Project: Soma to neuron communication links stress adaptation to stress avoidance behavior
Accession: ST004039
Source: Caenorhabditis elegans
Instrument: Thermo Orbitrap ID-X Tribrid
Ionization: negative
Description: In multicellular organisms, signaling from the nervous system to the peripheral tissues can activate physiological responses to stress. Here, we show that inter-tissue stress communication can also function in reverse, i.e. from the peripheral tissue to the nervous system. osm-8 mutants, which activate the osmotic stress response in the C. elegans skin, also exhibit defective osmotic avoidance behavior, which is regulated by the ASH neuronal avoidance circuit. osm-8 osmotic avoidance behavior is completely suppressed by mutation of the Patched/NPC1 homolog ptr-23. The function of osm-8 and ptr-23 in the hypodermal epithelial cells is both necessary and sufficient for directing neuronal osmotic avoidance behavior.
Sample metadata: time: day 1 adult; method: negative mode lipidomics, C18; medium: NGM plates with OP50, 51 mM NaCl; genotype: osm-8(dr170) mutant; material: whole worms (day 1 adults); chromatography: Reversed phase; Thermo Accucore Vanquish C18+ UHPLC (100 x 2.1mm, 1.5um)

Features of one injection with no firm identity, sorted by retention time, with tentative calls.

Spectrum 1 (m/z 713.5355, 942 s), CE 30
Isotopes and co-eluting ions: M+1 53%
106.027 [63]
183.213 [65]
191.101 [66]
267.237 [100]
Tentative composition C44H73O7-. This scan alone may not settle the call. Some main peaks are unassigned, so the spectrum may be mixed.

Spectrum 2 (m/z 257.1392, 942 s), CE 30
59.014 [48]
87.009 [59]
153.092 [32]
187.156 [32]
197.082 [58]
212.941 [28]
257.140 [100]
Tentative composition C13H21O5-. The spectrum may be mixed.
Annotated peaks: 257.140 = C13H21O5- precursor; 197.082 = C10H13O4- (C3H8O lost); 153.092 = C9H13O2-; 87.009 = C3H3O3-; 59.014 = C2H3O2-

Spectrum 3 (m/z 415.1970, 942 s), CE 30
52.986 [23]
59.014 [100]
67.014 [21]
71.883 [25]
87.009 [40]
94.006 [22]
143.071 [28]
Tentative composition C20H31O9-. The spectrum may be mixed.
Annotated peaks: 143.071 = C7H11O3-; 87.009 = C3H3O3-; 59.014 = C2H3O2-

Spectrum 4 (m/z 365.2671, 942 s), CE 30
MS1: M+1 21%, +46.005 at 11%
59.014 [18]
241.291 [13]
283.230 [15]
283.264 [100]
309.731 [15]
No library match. Ranked ion formulas (unconfirmed): C20H36F3O2- (56% of fragment height).

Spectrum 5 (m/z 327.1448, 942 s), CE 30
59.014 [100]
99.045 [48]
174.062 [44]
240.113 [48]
Tentative composition C16H23O7-. Another ion of the same compound would help confirm this. The spectrum may be mixed.
Annotated peaks: 99.045 = C5H7O2-; 59.014 = C2H3O2-

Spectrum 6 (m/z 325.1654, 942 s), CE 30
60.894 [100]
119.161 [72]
Tentative composition C17H25O6-. Another ion of the same compound would help confirm this. The spectrum may be mixed.

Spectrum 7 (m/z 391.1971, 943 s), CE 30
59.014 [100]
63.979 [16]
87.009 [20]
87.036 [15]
Composition C18H31O9-; not identified further. This scan alone may not settle the call. The spectrum may be mixed.
Annotated peaks: 87.009 = C3H3O3-; 59.014 = C2H3O2-

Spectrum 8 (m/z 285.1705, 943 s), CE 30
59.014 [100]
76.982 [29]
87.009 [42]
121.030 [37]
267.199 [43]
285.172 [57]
Tentative composition C15H25O5-. The spectrum may be mixed.
Annotated peaks: 285.172 = C15H25O5- precursor; 121.030 = C7H5O2-; 87.009 = C3H3O3-; 59.014 = C2H3O2-

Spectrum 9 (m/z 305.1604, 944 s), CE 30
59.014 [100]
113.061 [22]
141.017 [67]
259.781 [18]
Tentative composition C14H25O7-. This scan alone may not settle the call. The spectrum may be mixed.
Annotated peaks: 113.061 = C6H9O2-; 59.014 = C2H3O2-

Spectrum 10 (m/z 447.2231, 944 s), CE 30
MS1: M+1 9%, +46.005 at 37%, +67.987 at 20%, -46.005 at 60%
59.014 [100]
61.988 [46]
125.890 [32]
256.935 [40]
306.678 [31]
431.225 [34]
Composition C21H35O10-; not identified further. This scan alone may not settle the call. Some main peaks are unassigned, so the spectrum may be mixed.

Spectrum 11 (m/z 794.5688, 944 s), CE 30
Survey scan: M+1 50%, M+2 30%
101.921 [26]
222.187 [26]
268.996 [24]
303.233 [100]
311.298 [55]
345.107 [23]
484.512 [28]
Likely formula C45H82NO8P ([M-H]-, ion C45H81NO8P-).

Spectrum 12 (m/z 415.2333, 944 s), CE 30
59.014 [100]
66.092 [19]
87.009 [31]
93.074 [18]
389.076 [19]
Tentative composition C21H35O8-. The spectrum may be mixed.
Annotated peaks: 87.009 = C3H3O3-; 59.014 = C2H3O2-

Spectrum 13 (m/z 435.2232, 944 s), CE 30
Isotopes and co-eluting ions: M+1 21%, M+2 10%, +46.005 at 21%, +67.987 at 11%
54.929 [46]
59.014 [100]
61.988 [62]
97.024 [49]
Tentative composition C20H35O10-. This scan alone may not settle the call. Some main peaks are unassigned, so the spectrum may be mixed.

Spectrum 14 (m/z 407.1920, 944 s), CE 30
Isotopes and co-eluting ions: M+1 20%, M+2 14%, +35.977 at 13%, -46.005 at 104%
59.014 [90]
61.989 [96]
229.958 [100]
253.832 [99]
Composition C18H31O10-; not identified further. This scan alone may not settle the call. Some main peaks are unassigned, so the spectrum may be mixed.

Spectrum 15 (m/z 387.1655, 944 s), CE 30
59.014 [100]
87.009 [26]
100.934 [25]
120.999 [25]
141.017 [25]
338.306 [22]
Tentative composition C18H27O9-. This scan alone may not settle the call. The spectrum may be mixed.
Annotated peaks: 87.009 = C3H3O3-; 59.014 = C2H3O2-

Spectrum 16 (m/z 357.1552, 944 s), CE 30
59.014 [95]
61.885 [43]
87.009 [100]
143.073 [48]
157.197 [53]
Tentative composition C17H25O8-. The spectrum may be mixed.
Annotated peaks: 87.009 = C3H3O3-; 59.014 = C2H3O2-

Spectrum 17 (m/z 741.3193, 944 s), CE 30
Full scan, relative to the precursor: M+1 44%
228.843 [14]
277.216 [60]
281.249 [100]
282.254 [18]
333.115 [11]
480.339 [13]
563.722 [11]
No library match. No confident formula.

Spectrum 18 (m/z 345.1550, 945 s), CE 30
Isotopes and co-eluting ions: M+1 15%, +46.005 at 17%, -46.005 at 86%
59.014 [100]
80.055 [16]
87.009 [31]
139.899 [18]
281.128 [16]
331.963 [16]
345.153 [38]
Tentative composition C16H25O8-.
Annotated peaks: 345.153 = C16H25O8- precursor; 87.009 = C3H3O3-; 59.014 = C2H3O2-

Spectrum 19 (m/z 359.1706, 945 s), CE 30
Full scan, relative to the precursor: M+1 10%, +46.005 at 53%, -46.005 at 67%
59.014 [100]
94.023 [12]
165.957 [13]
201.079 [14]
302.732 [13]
Tentative composition C17H27O8-.
Annotated peaks: 59.014 = C2H3O2-

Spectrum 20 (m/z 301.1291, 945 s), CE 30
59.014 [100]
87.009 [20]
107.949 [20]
Tentative composition C14H21O7-. The spectrum may be mixed.
Annotated peaks: 87.009 = C3H3O3-; 59.014 = C2H3O2-

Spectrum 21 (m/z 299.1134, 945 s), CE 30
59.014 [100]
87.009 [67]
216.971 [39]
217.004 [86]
Tentative composition C14H19O7-. The spectrum may be mixed.
Annotated peaks: 87.009 = C3H3O3-; 59.014 = C2H3O2-

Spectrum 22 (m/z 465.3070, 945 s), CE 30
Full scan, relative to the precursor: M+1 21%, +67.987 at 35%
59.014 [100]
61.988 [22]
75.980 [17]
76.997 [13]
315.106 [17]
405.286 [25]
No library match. Ranked ion formulas (unconfirmed): C24H41N4O5- (76% of fragment height); C23H45O9- (61% of fragment height). Neutral losses: C2H4O2 to 405.286.
